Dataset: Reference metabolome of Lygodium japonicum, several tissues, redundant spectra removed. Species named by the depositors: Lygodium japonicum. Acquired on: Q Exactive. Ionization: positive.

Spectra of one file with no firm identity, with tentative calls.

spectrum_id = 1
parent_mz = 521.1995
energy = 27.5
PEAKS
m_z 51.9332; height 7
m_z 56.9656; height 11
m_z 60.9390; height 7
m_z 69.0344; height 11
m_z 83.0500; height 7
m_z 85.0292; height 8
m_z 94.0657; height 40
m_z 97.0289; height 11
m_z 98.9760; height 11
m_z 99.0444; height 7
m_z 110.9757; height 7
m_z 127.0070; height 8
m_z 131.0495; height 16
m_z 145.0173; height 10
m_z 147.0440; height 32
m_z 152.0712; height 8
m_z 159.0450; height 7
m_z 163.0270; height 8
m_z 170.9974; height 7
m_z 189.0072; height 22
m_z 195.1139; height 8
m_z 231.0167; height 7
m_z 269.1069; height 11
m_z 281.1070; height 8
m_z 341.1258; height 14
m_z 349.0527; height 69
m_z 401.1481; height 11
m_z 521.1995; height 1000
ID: Small ions: 152.0712 C8H10NO2+, 99.0444 C5H7O2+, 97.0289 C5H5O2+, 94.0657 C6H8N+, 85.0292 C4H5O2+.

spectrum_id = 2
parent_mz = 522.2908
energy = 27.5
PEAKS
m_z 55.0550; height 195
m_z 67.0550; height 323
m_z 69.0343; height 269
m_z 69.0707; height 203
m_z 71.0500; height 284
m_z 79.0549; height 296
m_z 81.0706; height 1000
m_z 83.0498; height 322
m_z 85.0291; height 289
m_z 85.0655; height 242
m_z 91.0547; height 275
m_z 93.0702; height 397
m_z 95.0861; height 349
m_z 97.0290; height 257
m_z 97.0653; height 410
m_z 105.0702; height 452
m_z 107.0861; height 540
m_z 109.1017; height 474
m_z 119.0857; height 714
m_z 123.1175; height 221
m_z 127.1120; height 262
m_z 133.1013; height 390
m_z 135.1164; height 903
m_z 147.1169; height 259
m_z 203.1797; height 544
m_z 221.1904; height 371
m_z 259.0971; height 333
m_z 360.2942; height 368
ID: Ion C24H44NO11+, likely [M+NH4]+ of C24H40O11; structure open.
Peaks: m/z 259.0971 C15H15O4+; m/z 221.1904 C15H25O+; m/z 203.1797 C15H23+; m/z 147.1169 C11H15+; m/z 135.1164 C10H15+; m/z 133.1013 C10H13+; m/z 127.1120 C8H15O+; m/z 123.1175 C9H15+; m/z 119.0857 C9H11+; m/z 109.1017 C8H13+; m/z 107.0861 C8H11+; m/z 105.0702 C8H9+; m/z 97.0653 C6H9O+; m/z 97.0290 C5H5O2+; m/z 95.0861 C7H11+; m/z 93.0702 C7H9+; m/z 91.0547 C7H7+; m/z 85.0655 C5H9O+; m/z 85.0291 C4H5O2+; m/z 83.0498 C5H7O+; m/z 81.0706 C6H9+; m/z 79.0549 C6H7+; m/z 71.0500 C4H7O+; m/z 69.0707 C5H9+; m/z 69.0343 C4H5O+; m/z 67.0550 C5H7+; m/z 55.0550 C4H7+

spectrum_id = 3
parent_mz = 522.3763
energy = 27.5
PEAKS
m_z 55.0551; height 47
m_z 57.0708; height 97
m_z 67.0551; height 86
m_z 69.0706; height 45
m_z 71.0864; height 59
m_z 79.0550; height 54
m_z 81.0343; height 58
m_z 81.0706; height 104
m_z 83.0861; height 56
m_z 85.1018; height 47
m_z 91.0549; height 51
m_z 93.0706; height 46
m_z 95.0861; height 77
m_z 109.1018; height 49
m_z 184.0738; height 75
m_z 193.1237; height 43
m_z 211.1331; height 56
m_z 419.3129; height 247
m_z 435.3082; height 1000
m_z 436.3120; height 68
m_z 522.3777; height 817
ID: Small ions: 95.0861 C7H11+, 91.0549 C7H7+, 83.0861 C6H11+, 81.0706 C6H9+.

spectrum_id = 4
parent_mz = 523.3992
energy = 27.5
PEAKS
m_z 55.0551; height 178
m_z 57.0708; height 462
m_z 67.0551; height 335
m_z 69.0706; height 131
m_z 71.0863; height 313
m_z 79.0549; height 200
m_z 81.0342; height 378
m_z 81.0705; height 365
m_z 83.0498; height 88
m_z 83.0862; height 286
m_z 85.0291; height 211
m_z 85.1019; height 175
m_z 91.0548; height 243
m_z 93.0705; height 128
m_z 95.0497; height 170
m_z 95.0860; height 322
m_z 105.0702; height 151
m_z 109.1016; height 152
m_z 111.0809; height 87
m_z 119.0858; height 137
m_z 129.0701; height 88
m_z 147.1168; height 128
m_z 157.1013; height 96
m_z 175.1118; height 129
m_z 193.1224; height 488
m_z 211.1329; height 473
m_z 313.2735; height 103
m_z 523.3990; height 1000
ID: Tentative composition C31H55O6+.
Peaks: m/z 523.3990 C31H55O6+ (precursor); m/z 313.2735 C19H37O3+; m/z 211.1329 C12H19O3+; m/z 193.1224 C12H17O2+; m/z 175.1118 C12H15O+; m/z 157.1013 C12H13+; m/z 147.1168 C11H15+; m/z 129.0701 C10H9+; m/z 119.0858 C9H11+; m/z 111.0809 C7H11O+; m/z 109.1016 C8H13+; m/z 105.0702 C8H9+; m/z 95.0860 C7H11+; m/z 95.0497 C6H7O+; m/z 93.0705 C7H9+; m/z 91.0548 C7H7+; m/z 85.1019 C6H13+; m/z 85.0291 C4H5O2+; m/z 83.0862 C6H11+; m/z 83.0498 C5H7O+; m/z 81.0705 C6H9+; m/z 81.0342 C5H5O+; m/z 79.0549 C6H7+; m/z 71.0863 C5H11+; m/z 69.0706 C5H9+; m/z 67.0551 C5H7+; m/z 57.0708 C4H9+; m/z 55.0551 C4H7+

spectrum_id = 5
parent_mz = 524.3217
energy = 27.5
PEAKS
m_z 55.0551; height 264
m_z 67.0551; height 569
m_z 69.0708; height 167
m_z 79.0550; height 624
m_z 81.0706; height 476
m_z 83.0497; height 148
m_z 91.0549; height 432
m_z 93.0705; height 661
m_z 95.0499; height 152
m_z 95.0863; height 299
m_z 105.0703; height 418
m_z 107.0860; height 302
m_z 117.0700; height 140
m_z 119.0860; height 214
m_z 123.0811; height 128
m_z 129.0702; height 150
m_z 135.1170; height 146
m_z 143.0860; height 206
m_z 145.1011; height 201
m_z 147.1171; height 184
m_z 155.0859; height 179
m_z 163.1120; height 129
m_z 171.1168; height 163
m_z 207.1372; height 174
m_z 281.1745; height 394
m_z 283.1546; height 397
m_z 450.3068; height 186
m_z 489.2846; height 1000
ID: Tentative composition C28H46NO8+.
Peaks: m/z 489.2846 C28H41O7+ (loss of H2O + NH3); m/z 283.1546 C15H23O5+; m/z 171.1168 C13H15+; m/z 163.1120 C11H15O+; m/z 155.0859 C12H11+; m/z 147.1171 C11H15+; m/z 145.1011 C11H13+; m/z 143.0860 C11H11+; m/z 135.1170 C10H15+; m/z 129.0702 C10H9+; m/z 123.0811 C8H11O+; m/z 119.0860 C9H11+; m/z 117.0700 C9H9+; m/z 107.0860 C8H11+; m/z 105.0703 C8H9+; m/z 95.0863 C7H11+; m/z 95.0499 C6H7O+; m/z 93.0705 C7H9+; m/z 91.0549 C7H7+; m/z 83.0497 C5H7O+; m/z 81.0706 C6H9+; m/z 79.0550 C6H7+; m/z 69.0708 C5H9+; m/z 67.0551 C5H7+; m/z 55.0551 C4H7+

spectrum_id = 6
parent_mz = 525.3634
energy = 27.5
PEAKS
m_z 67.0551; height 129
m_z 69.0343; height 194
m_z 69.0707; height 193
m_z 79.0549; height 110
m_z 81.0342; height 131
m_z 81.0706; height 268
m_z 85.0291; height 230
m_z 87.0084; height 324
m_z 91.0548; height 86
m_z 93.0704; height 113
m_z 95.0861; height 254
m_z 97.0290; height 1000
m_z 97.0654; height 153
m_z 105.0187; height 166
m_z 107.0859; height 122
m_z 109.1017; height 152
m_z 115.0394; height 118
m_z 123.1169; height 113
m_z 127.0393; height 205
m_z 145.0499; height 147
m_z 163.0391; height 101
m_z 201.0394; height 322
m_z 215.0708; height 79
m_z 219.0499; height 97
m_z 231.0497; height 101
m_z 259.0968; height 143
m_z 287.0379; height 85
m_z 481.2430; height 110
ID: Small ions: 145.0499 C6H9O4+, 127.0393 C6H7O3+, 123.1169 C9H15+, 115.0394 C5H7O3+, 109.1017 C8H13+, 107.0859 C8H11+, 105.0187 C3H5O4+, 97.0654 C6H9O+, 97.0290 C5H5O2+, 95.0861 C7H11+, 93.0704 C7H9+, 91.0548 C7H7+, 87.0084 C3H3O3+, 85.0291 C4H5O2+, 81.0706 C6H9+, 81.0342 C5H5O+, 79.0549 C6H7+.

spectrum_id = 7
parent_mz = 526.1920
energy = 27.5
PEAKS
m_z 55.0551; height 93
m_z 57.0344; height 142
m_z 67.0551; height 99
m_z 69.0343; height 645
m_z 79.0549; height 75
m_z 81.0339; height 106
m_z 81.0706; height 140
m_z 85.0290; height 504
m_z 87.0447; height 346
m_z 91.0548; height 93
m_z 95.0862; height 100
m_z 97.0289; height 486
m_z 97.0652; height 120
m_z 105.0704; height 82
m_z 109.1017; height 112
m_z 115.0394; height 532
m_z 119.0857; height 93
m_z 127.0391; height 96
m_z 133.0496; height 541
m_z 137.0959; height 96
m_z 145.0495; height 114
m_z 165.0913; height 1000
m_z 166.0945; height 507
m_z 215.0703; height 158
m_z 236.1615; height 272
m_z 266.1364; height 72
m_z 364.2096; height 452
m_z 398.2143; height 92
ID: Ion C24H32NO12+, likely [M+NH4]+ of C24H28O12; structure open.
Peaks: m/z 215.0703 C13H11O3+; m/z 165.0913 C10H13O2+; m/z 145.0495 C6H9O4+; m/z 137.0959 C9H13O+; m/z 133.0496 C5H9O4+; m/z 127.0391 C6H7O3+; m/z 119.0857 C9H11+; m/z 115.0394 C5H7O3+; m/z 109.1017 C8H13+; m/z 105.0704 C8H9+; m/z 97.0652 C6H9O+; m/z 97.0289 C5H5O2+; m/z 95.0862 C7H11+; m/z 91.0548 C7H7+; m/z 87.0447 C4H7O2+; m/z 85.0290 C4H5O2+; m/z 81.0706 C6H9+; m/z 81.0339 C5H5O+; m/z 79.0549 C6H7+; m/z 69.0343 C4H5O+; m/z 67.0551 C5H7+; m/z 57.0344 C3H5O+; m/z 55.0551 C4H7+

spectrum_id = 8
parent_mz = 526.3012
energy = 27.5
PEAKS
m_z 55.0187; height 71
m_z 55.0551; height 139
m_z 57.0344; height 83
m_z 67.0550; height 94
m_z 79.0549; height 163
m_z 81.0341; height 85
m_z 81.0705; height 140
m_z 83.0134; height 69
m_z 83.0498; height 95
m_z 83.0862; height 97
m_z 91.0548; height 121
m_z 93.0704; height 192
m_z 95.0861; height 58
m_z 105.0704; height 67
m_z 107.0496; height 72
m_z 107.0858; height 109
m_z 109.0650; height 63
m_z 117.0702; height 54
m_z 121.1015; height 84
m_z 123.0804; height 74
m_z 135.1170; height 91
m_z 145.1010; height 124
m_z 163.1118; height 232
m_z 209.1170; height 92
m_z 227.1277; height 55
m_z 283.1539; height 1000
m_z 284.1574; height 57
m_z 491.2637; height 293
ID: Ion C27H44NO9+, likely [M+NH4]+ of C27H40O9; structure open.
Peaks: m/z 491.2637 C27H39O8+ (loss of H2O + NH3); m/z 283.1539 C15H23O5+; m/z 227.1277 C12H19O4+; m/z 209.1170 C12H17O3+; m/z 163.1118 C11H15O+; m/z 145.1010 C11H13+; m/z 135.1170 C10H15+; m/z 123.0804 C8H11O+; m/z 121.1015 C9H13+; m/z 117.0702 C9H9+; m/z 109.0650 C7H9O+; m/z 107.0858 C8H11+; m/z 107.0496 C7H7O+; m/z 105.0704 C8H9+; m/z 95.0861 C7H11+; m/z 93.0704 C7H9+; m/z 91.0548 C7H7+; m/z 83.0862 C6H11+; m/z 83.0498 C5H7O+; m/z 83.0134 C4H3O2+; m/z 81.0705 C6H9+; m/z 81.0341 C5H5O+; m/z 79.0549 C6H7+; m/z 67.0550 C5H7+; m/z 57.0344 C3H5O+; m/z 55.0551 C4H7+; m/z 55.0187 C3H3O+

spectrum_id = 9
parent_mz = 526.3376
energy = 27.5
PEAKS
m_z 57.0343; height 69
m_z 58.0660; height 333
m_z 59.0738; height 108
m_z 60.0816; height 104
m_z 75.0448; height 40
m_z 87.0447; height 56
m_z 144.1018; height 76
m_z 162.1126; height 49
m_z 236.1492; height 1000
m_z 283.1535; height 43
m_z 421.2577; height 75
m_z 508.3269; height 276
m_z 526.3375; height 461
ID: Ion C28H48NO8+, likely [M+H]+ of C28H47NO8; structure open.
Peaks: m/z 526.3375 C28H48NO8+ (precursor); m/z 508.3269 C28H46NO7+ (loss of H2O); m/z 236.1492 C10H22NO5+; m/z 162.1126 C7H16NO3+; m/z 144.1018 C7H14NO2+; m/z 87.0447 C4H7O2+; m/z 75.0448 C3H7O2+; m/z 60.0816 C3H10N+; m/z 58.0660 C3H8N+; m/z 57.0343 C3H5O+

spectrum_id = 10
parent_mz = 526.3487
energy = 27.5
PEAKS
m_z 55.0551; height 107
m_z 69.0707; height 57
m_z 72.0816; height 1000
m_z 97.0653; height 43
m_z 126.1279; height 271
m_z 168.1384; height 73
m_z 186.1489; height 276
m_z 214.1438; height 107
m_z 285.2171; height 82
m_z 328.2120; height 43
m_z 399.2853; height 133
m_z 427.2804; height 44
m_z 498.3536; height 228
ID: Tentative composition C27H48N3O7+.
Peaks: m/z 498.3536 C26H48N3O6+ (loss of CO); m/z 427.2804 C22H39N2O6+ (loss of C5H9NO); m/z 399.2853 C21H39N2O5+; m/z 328.2120 C17H30NO5+; m/z 285.2171 C15H29N2O3+; m/z 214.1438 C11H20NO3+; m/z 186.1489 C10H20NO2+; m/z 168.1384 C10H18NO+; m/z 126.1279 C8H16N+; m/z 97.0653 C6H9O+; m/z 72.0816 C4H10N+; m/z 69.0707 C5H9+; m/z 55.0551 C4H7+

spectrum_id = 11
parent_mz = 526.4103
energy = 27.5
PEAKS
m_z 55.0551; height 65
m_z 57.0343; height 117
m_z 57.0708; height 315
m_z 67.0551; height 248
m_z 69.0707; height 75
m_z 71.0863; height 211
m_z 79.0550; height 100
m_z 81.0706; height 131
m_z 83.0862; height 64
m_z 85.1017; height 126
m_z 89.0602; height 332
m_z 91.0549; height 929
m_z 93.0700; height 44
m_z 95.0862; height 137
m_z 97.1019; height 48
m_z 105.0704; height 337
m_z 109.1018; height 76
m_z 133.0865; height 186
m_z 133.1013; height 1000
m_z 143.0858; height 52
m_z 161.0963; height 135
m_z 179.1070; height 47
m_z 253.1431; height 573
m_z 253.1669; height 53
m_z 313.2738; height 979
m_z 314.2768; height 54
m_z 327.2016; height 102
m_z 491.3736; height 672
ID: Tentative composition C30H56NO6+.
Peaks: m/z 491.3736 C30H51O5+ (loss of H2O + NH3); m/z 313.2738 C19H37O3+; m/z 179.1070 C11H15O2+; m/z 161.0963 C11H13O+; m/z 143.0858 C11H11+; m/z 133.1013 C10H13+; m/z 109.1018 C8H13+; m/z 105.0704 C8H9+; m/z 97.1019 C7H13+; m/z 95.0862 C7H11+; m/z 93.0700 C7H9+; m/z 91.0549 C7H7+; m/z 85.1017 C6H13+; m/z 83.0862 C6H11+; m/z 81.0706 C6H9+; m/z 79.0550 C6H7+; m/z 71.0863 C5H11+; m/z 69.0707 C5H9+; m/z 67.0551 C5H7+; m/z 57.0708 C4H9+; m/z 57.0343 C3H5O+; m/z 55.0551 C4H7+

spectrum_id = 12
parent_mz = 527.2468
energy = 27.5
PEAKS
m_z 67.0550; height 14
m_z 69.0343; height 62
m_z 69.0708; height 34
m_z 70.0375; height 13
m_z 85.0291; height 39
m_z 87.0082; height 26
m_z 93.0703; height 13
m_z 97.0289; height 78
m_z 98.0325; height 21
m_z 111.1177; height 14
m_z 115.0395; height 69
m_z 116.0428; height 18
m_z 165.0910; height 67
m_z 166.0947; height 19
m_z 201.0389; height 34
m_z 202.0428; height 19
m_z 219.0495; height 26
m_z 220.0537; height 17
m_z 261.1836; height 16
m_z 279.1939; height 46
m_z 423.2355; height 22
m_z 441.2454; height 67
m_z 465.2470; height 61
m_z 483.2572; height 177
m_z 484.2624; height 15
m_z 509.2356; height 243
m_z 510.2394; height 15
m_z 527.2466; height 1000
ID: Precursor loses CO2 to 483.2572. Small ions: 115.0395 C5H7O3+, 111.1177 C8H15+, 97.0289 C5H5O2+, 93.0703 C7H9+, 87.0082 C3H3O3+, 85.0291 C4H5O2+. Tentative formulas, best first: C28H33F2N4O4+, score 0.12.

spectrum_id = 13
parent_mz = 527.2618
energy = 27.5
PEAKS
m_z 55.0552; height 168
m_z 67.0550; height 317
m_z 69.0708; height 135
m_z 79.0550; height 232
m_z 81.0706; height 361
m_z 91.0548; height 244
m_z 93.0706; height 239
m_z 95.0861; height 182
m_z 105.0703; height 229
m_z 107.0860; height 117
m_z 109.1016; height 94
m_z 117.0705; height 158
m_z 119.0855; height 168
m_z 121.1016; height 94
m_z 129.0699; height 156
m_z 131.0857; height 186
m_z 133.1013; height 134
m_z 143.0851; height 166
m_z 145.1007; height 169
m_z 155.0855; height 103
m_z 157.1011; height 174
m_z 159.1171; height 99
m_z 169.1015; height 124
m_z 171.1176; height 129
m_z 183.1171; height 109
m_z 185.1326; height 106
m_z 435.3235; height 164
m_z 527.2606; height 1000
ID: Tentative composition C28H40NaO8+.
Peaks: m/z 527.2606 C28H40NaO8+ (precursor); m/z 185.1326 C14H17+; m/z 183.1171 C14H15+; m/z 171.1176 C13H15+; m/z 169.1015 C13H13+; m/z 159.1171 C12H15+; m/z 157.1011 C12H13+; m/z 155.0855 C12H11+; m/z 145.1007 C11H13+; m/z 143.0851 C11H11+; m/z 133.1013 C10H13+; m/z 131.0857 C10H11+; m/z 129.0699 C10H9+; m/z 121.1016 C9H13+; m/z 119.0855 C9H11+; m/z 117.0705 C9H9+; m/z 109.1016 C8H13+; m/z 107.0860 C8H11+; m/z 105.0703 C8H9+; m/z 95.0861 C7H11+; m/z 93.0706 C7H9+; m/z 91.0548 C7H7+; m/z 81.0706 C6H9+; m/z 79.0550 C6H7+; m/z 69.0708 C5H9+; m/z 67.0550 C5H7+; m/z 55.0552 C4H7+

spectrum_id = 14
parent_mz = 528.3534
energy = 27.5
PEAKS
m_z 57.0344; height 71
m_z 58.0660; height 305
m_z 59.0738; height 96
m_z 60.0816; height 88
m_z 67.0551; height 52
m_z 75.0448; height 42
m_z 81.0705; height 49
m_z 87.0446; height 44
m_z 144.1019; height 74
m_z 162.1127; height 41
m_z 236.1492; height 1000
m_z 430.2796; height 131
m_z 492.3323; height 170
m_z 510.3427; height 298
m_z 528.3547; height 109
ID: Ion C28H50NO8+, likely [M+H]+ of C28H49NO8; structure open.
Peaks: m/z 528.3547 C28H50NO8+ (precursor); m/z 510.3427 C28H48NO7+ (loss of H2O); m/z 492.3323 C28H46NO6+ (loss of 2 H2O); m/z 430.2796 C22H40NO7+ (loss of C6H10O); m/z 236.1492 C10H22NO5+; m/z 162.1127 C7H16NO3+; m/z 144.1019 C7H14NO2+; m/z 87.0446 C4H7O2+; m/z 81.0705 C6H9+; m/z 75.0448 C3H7O2+; m/z 67.0551 C5H7+; m/z 60.0816 C3H10N+; m/z 58.0660 C3H8N+; m/z 57.0344 C3H5O+

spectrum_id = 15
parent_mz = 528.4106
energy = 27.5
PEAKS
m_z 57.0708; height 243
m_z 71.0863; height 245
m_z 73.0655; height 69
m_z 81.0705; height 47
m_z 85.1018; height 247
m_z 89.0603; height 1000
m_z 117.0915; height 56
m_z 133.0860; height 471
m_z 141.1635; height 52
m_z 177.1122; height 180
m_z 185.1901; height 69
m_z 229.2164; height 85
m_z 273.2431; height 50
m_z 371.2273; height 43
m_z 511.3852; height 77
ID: Likely CCCCCCCCCCOCCOCCOCCOCCOCCOCCOCCOCCO or a close isomer (C26H54O9, [M+NH4]+).
Peaks: m/z 511.3852 C26H55O9+ (loss of NH3); m/z 371.2273 C16H35O9+; m/z 273.2431 C16H33O3+; m/z 229.2164 C14H29O2+; m/z 185.1901 C12H25O+; m/z 177.1122 C8H17O4+; m/z 141.1635 C10H21+; m/z 133.0860 C6H13O3+; m/z 117.0915 C6H13O2+; m/z 89.0603 C4H9O2+; m/z 85.1018 C6H13+; m/z 81.0705 C6H9+; m/z 73.0655 C4H9O+; m/z 71.0863 C5H11+; m/z 57.0708 C4H9+
Chance of each structure for C26H54O9 [M+NH4]+: CCCCCCCCCCOCCOCCOCCOCCOCCOCCOCCOCCO 70%; none of these 30%

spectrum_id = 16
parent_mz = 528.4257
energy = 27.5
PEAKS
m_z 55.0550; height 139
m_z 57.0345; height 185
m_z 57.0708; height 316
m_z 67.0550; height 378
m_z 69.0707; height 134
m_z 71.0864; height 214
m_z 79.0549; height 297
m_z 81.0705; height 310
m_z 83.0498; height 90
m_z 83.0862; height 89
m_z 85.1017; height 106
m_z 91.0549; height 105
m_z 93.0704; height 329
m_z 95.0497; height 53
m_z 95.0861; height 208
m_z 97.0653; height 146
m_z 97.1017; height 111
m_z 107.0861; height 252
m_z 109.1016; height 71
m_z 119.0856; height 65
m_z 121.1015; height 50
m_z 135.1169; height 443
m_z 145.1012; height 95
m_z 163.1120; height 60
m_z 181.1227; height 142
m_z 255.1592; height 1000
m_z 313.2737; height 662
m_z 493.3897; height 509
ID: Tentative composition C30H58NO6+.
Peaks: m/z 493.3897 C30H53O5+ (loss of H2O + NH3); m/z 313.2737 C19H37O3+; m/z 255.1592 C14H23O4+; m/z 181.1227 C11H17O2+; m/z 163.1120 C11H15O+; m/z 145.1012 C11H13+; m/z 135.1169 C10H15+; m/z 121.1015 C9H13+; m/z 119.0856 C9H11+; m/z 109.1016 C8H13+; m/z 107.0861 C8H11+; m/z 97.1017 C7H13+; m/z 97.0653 C6H9O+; m/z 95.0861 C7H11+; m/z 95.0497 C6H7O+; m/z 93.0704 C7H9+; m/z 91.0549 C7H7+; m/z 85.1017 C6H13+; m/z 83.0862 C6H11+; m/z 83.0498 C5H7O+; m/z 81.0705 C6H9+; m/z 79.0549 C6H7+; m/z 71.0864 C5H11+; m/z 69.0707 C5H9+; m/z 67.0550 C5H7+; m/z 57.0708 C4H9+; m/z 57.0345 C3H5O+; m/z 55.0550 C4H7+

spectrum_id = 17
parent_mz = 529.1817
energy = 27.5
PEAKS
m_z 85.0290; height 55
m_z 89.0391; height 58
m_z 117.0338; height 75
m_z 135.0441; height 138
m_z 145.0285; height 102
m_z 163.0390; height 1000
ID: Small ions: 89.0391 C7H5+, 85.0290 C4H5O2+.

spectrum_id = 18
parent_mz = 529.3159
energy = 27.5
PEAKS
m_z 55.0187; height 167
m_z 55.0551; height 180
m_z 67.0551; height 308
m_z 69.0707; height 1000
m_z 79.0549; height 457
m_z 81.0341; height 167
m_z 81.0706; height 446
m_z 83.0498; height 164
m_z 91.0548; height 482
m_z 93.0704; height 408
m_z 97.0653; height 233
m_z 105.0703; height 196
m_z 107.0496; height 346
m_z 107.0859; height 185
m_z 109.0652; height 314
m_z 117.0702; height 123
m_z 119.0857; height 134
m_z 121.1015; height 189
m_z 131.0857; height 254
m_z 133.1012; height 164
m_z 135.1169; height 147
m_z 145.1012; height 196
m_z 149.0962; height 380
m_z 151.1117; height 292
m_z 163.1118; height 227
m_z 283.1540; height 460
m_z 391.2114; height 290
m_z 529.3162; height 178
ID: Small ions: 163.1118 C11H15O+, 151.1117 C10H15O+, 149.0962 C10H13O+, 145.1012 C11H13+, 135.1169 C10H15+, 133.1012 C10H13+, 131.0857 C10H11+, 121.1015 C9H13+, 119.0857 C9H11+, 117.0702 C9H9+, 109.0652 C7H9O+, 107.0859 C8H11+, 107.0496 C7H7O+, 105.0703 C8H9+, 97.0653 C6H9O+, 93.0704 C7H9+, 91.0548 C7H7+, 83.0498 C5H7O+, 81.0706 C6H9+, 81.0341 C5H5O+, 79.0549 C6H7+.

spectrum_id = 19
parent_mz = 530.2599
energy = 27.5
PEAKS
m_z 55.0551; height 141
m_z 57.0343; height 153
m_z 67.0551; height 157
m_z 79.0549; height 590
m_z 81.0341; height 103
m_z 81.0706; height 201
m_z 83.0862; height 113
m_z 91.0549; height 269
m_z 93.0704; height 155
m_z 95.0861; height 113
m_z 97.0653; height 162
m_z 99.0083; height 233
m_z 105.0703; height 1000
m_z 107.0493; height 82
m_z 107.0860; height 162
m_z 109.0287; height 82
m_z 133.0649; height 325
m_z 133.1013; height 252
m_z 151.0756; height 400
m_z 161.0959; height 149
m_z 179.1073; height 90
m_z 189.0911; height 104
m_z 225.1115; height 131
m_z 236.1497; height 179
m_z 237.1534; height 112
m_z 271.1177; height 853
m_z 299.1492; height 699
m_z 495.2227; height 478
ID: Tentative composition C25H40NO11+.
Peaks: m/z 495.2227 C25H35O10+ (loss of H2O + NH3); m/z 299.1492 C15H23O6+; m/z 271.1177 C13H19O6+; m/z 236.1497 C10H22NO5+; m/z 189.0911 C12H13O2+; m/z 179.1073 C11H15O2+; m/z 161.0959 C11H13O+; m/z 151.0756 C9H11O2+; m/z 133.1013 C10H13+; m/z 133.0649 C9H9O+; m/z 109.0287 C6H5O2+; m/z 107.0860 C8H11+; m/z 107.0493 C7H7O+; m/z 105.0703 C8H9+; m/z 99.0083 C4H3O3+; m/z 97.0653 C6H9O+; m/z 95.0861 C7H11+; m/z 93.0704 C7H9+; m/z 91.0549 C7H7+; m/z 83.0862 C6H11+; m/z 81.0706 C6H9+; m/z 81.0341 C5H5O+; m/z 79.0549 C6H7+; m/z 67.0551 C5H7+; m/z 57.0343 C3H5O+; m/z 55.0551 C4H7+
